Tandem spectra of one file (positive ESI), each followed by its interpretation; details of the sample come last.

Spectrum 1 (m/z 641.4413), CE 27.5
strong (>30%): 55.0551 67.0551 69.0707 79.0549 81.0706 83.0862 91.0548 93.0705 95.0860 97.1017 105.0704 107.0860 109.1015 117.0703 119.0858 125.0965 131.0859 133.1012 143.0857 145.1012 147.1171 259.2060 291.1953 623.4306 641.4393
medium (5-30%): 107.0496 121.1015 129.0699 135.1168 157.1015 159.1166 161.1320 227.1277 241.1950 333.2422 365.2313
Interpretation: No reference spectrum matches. No formula scored well. Fragments with one fitting formula: 157.1015 C12H13+, 147.1171 C11H15+, 145.1012 C11H13+, 143.0857 C11H11+, 135.1168 C10H15+, 133.1012 C10H13+, 131.0859 C10H11+, 129.0699 C10H9+, 125.0965 C8H13O+, 121.1015 C9H13+, 119.0858 C9H11+, 117.0703 C9H9+, 109.1015 C8H13+, 107.0860 C8H11+, 107.0496 C7H7O+, 105.0704 C8H9+, 97.1017 C7H13+, 95.0860 C7H11+, 93.0705 C7H9+, 91.0548 C7H7+, 83.0862 C6H11+.

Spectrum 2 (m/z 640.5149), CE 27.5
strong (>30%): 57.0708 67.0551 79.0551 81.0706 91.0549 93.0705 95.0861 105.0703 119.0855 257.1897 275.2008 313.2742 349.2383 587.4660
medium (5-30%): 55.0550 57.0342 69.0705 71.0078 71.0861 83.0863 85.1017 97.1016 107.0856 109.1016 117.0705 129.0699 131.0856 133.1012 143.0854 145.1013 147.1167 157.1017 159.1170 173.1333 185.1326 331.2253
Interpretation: Ion formula probably C37H70NO7+.
Peak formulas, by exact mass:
349.2383 = C21H33O4+
313.2742 = C19H37O3+
275.2008 = C18H27O2+
257.1897 = C18H25O+
185.1326 = C14H17+
173.1333 = C13H17+
159.1170 = C12H15+
157.1017 = C12H13+
147.1167 = C11H15+
145.1013 = C11H13+
143.0854 = C11H11+
133.1012 = C10H13+
131.0856 = C10H11+
129.0699 = C10H9+
119.0855 = C9H11+
117.0705 = C9H9+
109.1016 = C8H13+
107.0856 = C8H11+
105.0703 = C8H9+
97.1016 = C7H13+
95.0861 = C7H11+
93.0705 = C7H9+
91.0549 = C7H7+
85.1017 = C6H13+
83.0863 = C6H11+
81.0706 = C6H9+
79.0551 = C6H7+
71.0861 = C5H11+
69.0705 = C5H9+
67.0551 = C5H7+
57.0708 = C4H9+
57.0342 = C3H5O+
55.0550 = C4H7+

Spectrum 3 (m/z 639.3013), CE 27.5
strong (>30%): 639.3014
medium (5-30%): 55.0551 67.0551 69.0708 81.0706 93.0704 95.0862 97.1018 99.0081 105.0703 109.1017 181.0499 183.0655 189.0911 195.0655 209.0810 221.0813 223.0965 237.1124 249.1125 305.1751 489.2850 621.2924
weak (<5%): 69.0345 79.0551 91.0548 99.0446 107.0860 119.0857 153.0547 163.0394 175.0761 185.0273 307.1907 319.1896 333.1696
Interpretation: Ion formula probably C32H47O13+. Confidence 0.59.
Peak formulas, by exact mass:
639.3014 = C32H47O13+ (precursor)
621.2924 = C32H45O12+ loss of H2O
489.2850 = C28H41O7+ loss of C4H6O6
307.1907 = C18H27O4+
305.1751 = C18H25O4+
249.1125 = C14H17O4+
237.1124 = C13H17O4+
223.0965 = C12H15O4+
221.0813 = C12H13O4+
209.0810 = C11H13O4+
195.0655 = C10H11O4+
189.0911 = C12H13O2+
183.0655 = C9H11O4+
181.0499 = C9H9O4+
175.0761 = C11H11O2+
163.0394 = C9H7O3+
153.0547 = C8H9O3+
119.0857 = C9H11+
109.1017 = C8H13+
107.0860 = C8H11+
105.0703 = C8H9+
99.0446 = C5H7O2+
99.0081 = C4H3O3+
97.1018 = C7H13+
95.0862 = C7H11+
93.0704 = C7H9+
91.0548 = C7H7+
81.0706 = C6H9+
79.0551 = C6H7+
69.0708 = C5H9+
69.0345 = C4H5O+
67.0551 = C5H7+
55.0551 = C4H7+

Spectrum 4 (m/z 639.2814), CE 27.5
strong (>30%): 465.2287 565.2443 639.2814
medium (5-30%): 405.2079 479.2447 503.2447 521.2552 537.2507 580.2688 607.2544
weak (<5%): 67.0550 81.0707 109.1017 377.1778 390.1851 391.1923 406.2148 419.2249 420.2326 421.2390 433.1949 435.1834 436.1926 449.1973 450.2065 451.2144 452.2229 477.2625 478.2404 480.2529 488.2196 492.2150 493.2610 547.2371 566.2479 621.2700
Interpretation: Ion formula probably C36H39N4O7+. Confidence 0.61.
Peak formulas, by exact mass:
639.2814 = C36H39N4O7+ (precursor)
580.2688 = C34H36N4O5+•
537.2507 = C32H33N4O4+ loss of C4H6O3
492.2150 = C27H30N3O6+ loss of C9H9NO
488.2196 = C28H30N3O5+ loss of C8H9NO2
452.2229 = C30H30NO3+ loss of C6H9N3O4
451.2144 = C28H27N4O2+ loss of C8H12O5
420.2326 = C30H30NO+
419.2249 = C28H27N4+
109.1017 = C8H13+
81.0707 = C6H9+
67.0550 = C5H7+

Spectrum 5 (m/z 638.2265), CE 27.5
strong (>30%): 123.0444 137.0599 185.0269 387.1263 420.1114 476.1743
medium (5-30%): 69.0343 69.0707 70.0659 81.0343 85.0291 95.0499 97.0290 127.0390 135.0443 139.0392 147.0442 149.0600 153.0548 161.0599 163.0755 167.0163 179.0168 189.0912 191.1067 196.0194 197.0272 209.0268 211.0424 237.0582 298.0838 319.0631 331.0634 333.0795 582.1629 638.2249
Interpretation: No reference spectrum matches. Ranked ion formulas (unconfirmed): C30H40NO12S+ (88% of fragment height). Neutral losses: C6H10O5 to 476.1743. Fragments with one fitting formula: 153.0548 C8H9O3+, 139.0392 C7H7O3+, 127.0390 C6H7O3+, 123.0444 C7H7O2+, 97.0290 C5H5O2+, 95.0499 C6H7O+.

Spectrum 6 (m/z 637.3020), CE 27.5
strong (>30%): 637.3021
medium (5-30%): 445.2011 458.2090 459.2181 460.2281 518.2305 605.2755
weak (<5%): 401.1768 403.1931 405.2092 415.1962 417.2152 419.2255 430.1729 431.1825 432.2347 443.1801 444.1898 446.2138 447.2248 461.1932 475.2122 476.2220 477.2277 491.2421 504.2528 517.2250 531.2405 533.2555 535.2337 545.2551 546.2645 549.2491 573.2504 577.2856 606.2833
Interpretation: Ion C37H41N4O6+, likely [M+H]+ of C37H40N4O6; structure open. Confidence 0.92.
Peak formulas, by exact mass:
637.3021 = C37H41N4O6+ (precursor)
573.2504 = C35H33N4O4+ loss of C2H8O2
546.2645 = C36H36NO4+ loss of CH5N3O2
545.2551 = C34H33N4O3+ loss of C3H8O3
533.2555 = C33H33N4O3+ loss of C4H8O3
531.2405 = C33H31N4O3+ loss of C4H10O3
518.2305 = C29H32N3O6+ loss of C8H9N
517.2250 = C32H29N4O3+ loss of C5H12O3
491.2421 = C28H33N3O5+•
477.2277 = C29H33O6+ loss of C8H8N4
475.2122 = C29H31O6+ loss of C8H10N4
460.2281 = C32H30NO2+ loss of C5H11N3O4
458.2090 = C27H28N3O4+ loss of C10H13NO2
447.2248 = C22H31N4O6+ loss of C15H10
446.2138 = C31H28NO2+ loss of C6H13N3O4
444.1898 = C35H24+•
443.1801 = C35H23+ loss of C2H18N4O6
430.1729 = C34H22+•
419.2255 = C30H29NO+•
417.2152 = C21H29N4O5+
405.2092 = C27H25N4+
403.1931 = C27H23N4+
Ranked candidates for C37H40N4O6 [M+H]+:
C=CC1=C(C)C2=CC3=NC(=C(CC(=O)OC)C4=NC(=CC5=NC(=CC1=N2)C(C)=C5CC)C(C)=C4C(=O)OC)C(CCC(=O)OC)C3C, p=0.17
C=Cc1c2[nH]c(c1C)C=C1NC(=C3c4[nH]c(c(C)c4C(=O)C3C(=O)OC)C=c3[nH]c(c(C=O)c3CC)=C2)C(CCC(=O)OCC)C1C, p=0.09
none of these, p=0.74

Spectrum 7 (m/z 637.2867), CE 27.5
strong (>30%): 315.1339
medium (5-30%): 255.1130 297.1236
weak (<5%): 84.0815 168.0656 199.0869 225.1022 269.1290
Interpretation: Ion formula probably C33H41N4O9+. Confidence 0.68.
Peak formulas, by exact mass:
315.1339 = C17H19N2O4+
297.1236 = C17H17N2O3+
255.1130 = C15H15N2O2+
84.0815 = C5H10N+

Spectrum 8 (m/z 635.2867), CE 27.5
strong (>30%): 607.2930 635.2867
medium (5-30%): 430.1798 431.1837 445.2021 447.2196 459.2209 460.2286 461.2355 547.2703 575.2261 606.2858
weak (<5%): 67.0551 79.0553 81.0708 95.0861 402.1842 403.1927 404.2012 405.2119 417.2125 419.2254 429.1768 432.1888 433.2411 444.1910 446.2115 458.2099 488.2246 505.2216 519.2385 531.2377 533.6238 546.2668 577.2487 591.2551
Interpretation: Ion C37H39N4O6+, likely [M+H]+ of C37H38N4O6; structure open. Confidence 0.74.
Peak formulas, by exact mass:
635.2867 = C37H39N4O6+ (precursor)
607.2930 = C36H39N4O5+ loss of CO
606.2858 = C36H38N4O5+•
547.2703 = C34H35N4O3+ loss of C3H4O3
546.2668 = C36H36NO4+ loss of CH3N3O2
519.2385 = C29H33N3O6+•
488.2246 = C33H30NO3+ loss of C4H9N3O3
461.2355 = C30H29N4O+ loss of C7H10O5
460.2286 = C32H30NO2+ loss of C5H9N3O4
459.2209 = C32H29NO2+•
447.2196 = C29H27N4O+ loss of C8H12O5
445.2021 = C28H29O5+ loss of C9H10N4O
429.1768 = C21H25N4O6+
404.2012 = C29H26NO+
403.1927 = C27H23N4+
95.0861 = C7H11+
81.0708 = C6H9+
79.0553 = C6H7+
67.0551 = C5H7+

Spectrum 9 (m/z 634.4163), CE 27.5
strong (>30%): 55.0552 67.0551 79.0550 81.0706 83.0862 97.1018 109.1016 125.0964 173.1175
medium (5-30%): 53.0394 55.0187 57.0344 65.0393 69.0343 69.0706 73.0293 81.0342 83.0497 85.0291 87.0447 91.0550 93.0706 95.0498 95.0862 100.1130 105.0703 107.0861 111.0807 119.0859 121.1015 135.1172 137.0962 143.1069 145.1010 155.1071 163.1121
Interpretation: Ion C32H60NO11+, likely [M+NH4]+ of C32H56O11; structure open. Confidence 0.76.
Peak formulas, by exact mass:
173.1175 = C9H17O3+
163.1121 = C11H15O+
155.1071 = C9H15O2+
145.1010 = C11H13+
143.1069 = C8H15O2+
137.0962 = C9H13O+
135.1172 = C10H15+
125.0964 = C8H13O+
121.1015 = C9H13+
119.0859 = C9H11+
111.0807 = C7H11O+
109.1016 = C8H13+
107.0861 = C8H11+
105.0703 = C8H9+
97.1018 = C7H13+
95.0862 = C7H11+
95.0498 = C6H7O+
93.0706 = C7H9+
91.0550 = C7H7+
87.0447 = C4H7O2+
85.0291 = C4H5O2+
83.0862 = C6H11+
83.0497 = C5H7O+
81.0706 = C6H9+
81.0342 = C5H5O+
79.0550 = C6H7+
73.0293 = C3H5O2+
69.0706 = C5H9+
69.0343 = C4H5O+
67.0551 = C5H7+
65.0393 = C5H5+
57.0344 = C3H5O+
55.0552 = C4H7+
55.0187 = C3H3O+
53.0394 = C4H5+

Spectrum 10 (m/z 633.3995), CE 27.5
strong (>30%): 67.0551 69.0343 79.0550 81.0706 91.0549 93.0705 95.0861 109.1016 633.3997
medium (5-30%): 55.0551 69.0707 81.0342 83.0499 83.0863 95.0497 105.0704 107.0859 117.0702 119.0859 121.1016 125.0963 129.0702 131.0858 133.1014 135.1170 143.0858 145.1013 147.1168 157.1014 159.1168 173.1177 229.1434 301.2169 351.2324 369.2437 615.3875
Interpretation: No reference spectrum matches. No formula scored well. Fragments with one fitting formula: 173.1177 C9H17O3+, 159.1168 C12H15+, 157.1014 C12H13+, 147.1168 C11H15+, 145.1013 C11H13+, 143.0858 C11H11+, 135.1170 C10H15+, 133.1014 C10H13+, 131.0858 C10H11+, 129.0702 C10H9+, 125.0963 C8H13O+, 121.1016 C9H13+, 119.0859 C9H11+, 117.0702 C9H9+, 109.1016 C8H13+, 107.0859 C8H11+, 105.0704 C8H9+, 95.0861 C7H11+, 95.0497 C6H7O+, 93.0705 C7H9+, 91.0549 C7H7+.

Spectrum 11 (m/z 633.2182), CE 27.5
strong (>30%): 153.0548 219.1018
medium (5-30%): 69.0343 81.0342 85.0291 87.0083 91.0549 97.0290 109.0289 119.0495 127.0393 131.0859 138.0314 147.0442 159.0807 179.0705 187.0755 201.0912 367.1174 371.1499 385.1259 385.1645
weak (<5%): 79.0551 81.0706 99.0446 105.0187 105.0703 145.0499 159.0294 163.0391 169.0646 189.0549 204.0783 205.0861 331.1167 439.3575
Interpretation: Ion formula probably C31H37O14+. Confidence 0.90.
Peak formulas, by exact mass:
371.1499 = C21H23O6+
219.1018 = C13H15O3+
201.0912 = C13H13O2+
187.0755 = C12H11O2+
179.0705 = C10H11O3+
163.0391 = C9H7O3+
159.0807 = C11H11O+
159.0294 = C6H7O5+
153.0548 = C8H9O3+
147.0442 = C9H7O2+
131.0859 = C10H11+
127.0393 = C6H7O3+
119.0495 = C8H7O+
109.0289 = C6H5O2+
97.0290 = C5H5O2+
91.0549 = C7H7+
87.0083 = C3H3O3+
85.0291 = C4H5O2+
81.0342 = C5H5O+
69.0343 = C4H5O+

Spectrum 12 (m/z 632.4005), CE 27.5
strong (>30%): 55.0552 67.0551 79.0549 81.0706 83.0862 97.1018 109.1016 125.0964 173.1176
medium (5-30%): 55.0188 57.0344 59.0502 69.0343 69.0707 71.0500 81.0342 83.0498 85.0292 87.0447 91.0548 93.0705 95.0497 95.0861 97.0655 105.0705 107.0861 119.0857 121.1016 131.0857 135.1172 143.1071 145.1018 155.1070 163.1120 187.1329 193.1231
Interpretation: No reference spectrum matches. No formula scored well. Fragments with one fitting formula: 173.1176 C9H17O3+, 163.1120 C11H15O+, 155.1070 C9H15O2+, 145.1018 C11H13+, 143.1071 C8H15O2+, 135.1172 C10H15+, 131.0857 C10H11+, 125.0964 C8H13O+, 121.1016 C9H13+, 119.0857 C9H11+, 109.1016 C8H13+, 107.0861 C8H11+, 105.0705 C8H9+, 97.1018 C7H13+, 97.0655 C6H9O+, 95.0861 C7H11+, 95.0497 C6H7O+, 93.0705 C7H9+, 91.0548 C7H7+, 87.0447 C4H7O2+, 83.0862 C6H11+, 83.0498 C5H7O+.

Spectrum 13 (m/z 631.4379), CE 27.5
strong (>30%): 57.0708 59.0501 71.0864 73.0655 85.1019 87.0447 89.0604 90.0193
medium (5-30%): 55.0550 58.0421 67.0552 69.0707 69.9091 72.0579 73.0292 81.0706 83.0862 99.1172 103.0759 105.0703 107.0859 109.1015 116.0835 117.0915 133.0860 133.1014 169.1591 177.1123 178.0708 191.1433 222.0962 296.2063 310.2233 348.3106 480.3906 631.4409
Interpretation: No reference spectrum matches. No formula scored well. Fragments with one fitting formula: 169.1591 C11H21O+, 133.1014 C10H13+, 133.0860 C6H13O3+, 117.0915 C6H13O2+, 109.1015 C8H13+, 107.0859 C8H11+, 105.0703 C8H9+, 103.0759 C5H11O2+, 99.1172 C7H15+, 89.0604 C4H9O2+, 87.0447 C4H7O2+, 83.0862 C6H11+.

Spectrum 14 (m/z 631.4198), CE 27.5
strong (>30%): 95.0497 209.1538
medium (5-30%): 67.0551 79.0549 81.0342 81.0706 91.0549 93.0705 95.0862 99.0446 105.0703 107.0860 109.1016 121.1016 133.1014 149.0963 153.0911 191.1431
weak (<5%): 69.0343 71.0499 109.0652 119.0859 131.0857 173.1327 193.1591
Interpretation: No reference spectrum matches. Ranked ion formulas (unconfirmed): C37H59O8+ (87% of fragment height). The first would be C37H58O8 as [M+H]+. Under C37H59O8+: fragment formulas: 209.1538 C13H21O2+, 191.1431 C13H19O+, 173.1327 C13H17+, 153.0911 C9H13O2+, 149.0963 C10H13O+, 133.1014 C10H13+, 131.0857 C10H11+, 121.1016 C9H13+, 119.0859 C9H11+, 109.1016 C8H13+, 107.0860 C8H11+, 105.0703 C8H9+, 99.0446 C5H7O2+, 95.0862 C7H11+, 95.0497 C6H7O+, 93.0705 C7H9+, 91.0549 C7H7+, 81.0706 C6H9+, 81.0342 C5H5O+, 79.0549 C6H7+, 71.0499 C4H7O+, 69.0343 C4H5O+, 67.0551 C5H7+.

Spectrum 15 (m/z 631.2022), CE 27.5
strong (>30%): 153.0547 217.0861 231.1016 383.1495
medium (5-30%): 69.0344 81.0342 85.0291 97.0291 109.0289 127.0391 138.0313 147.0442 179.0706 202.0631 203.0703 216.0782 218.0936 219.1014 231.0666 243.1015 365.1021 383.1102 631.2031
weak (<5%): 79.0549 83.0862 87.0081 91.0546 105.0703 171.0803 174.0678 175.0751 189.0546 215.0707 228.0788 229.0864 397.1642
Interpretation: Ion formula probably C31H35O14+. Confidence 0.57.
Peak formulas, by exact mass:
631.2031 = C31H35O14+ (precursor)
383.1495 = C22H23O6+
365.1021 = C21H17O6+
243.1015 = C15H15O3+
231.1016 = C14H15O3+
231.0666 = C13H11O4+
219.1014 = C13H15O3+
217.0861 = C13H13O3+
203.0703 = C12H11O3+
189.0546 = C11H9O3+
179.0706 = C10H11O3+
153.0547 = C8H9O3+
147.0442 = C9H7O2+
127.0391 = C6H7O3+
109.0289 = C6H5O2+
105.0703 = C8H9+
97.0291 = C5H5O2+
85.0291 = C4H5O2+
83.0862 = C6H11+
81.0342 = C5H5O+
69.0344 = C4H5O+

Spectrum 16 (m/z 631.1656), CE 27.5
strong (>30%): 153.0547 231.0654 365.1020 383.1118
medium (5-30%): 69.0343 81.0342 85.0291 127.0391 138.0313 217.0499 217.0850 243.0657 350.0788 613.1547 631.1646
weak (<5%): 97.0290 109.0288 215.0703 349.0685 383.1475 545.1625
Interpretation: Ion formula probably C30H31O15+. Confidence 0.78.
Peak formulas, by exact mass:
631.1646 = C30H31O15+ (precursor)
365.1020 = C21H17O6+
350.0788 = C20H14O6+•
243.0657 = C14H11O4+
231.0654 = C13H11O4+
217.0499 = C12H9O4+
153.0547 = C8H9O3+
138.0313 = C7H6O3+•
127.0391 = C6H7O3+
109.0288 = C6H5O2+
85.0291 = C4H5O2+
81.0342 = C5H5O+
69.0343 = C4H5O+

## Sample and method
Species named by the depositors: Pterocarpus macrocarpus
Instrument: Q Exactive
Study: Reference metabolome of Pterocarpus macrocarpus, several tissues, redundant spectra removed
